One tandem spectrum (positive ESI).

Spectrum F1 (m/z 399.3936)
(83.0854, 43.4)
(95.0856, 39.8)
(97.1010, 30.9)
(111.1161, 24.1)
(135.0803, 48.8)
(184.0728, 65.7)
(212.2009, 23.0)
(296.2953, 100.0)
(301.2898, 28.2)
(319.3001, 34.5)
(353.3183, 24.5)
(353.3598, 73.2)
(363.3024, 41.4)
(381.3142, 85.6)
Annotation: Fragments with one fitting formula: 135.0803 C9H11O+, 97.1010 C7H13+, 95.0856 C7H11+, 83.0854 C6H11+. No confident formula. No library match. RT = 971 s

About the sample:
Organism: Homo sapiens
Method: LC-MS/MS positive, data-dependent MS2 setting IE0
Material: vaginal fluid
Dataset: Metabolomic Profiling of Biological Reference Materials using a Multi-Platform High Resolution Mass Spectrometric Approach
Repository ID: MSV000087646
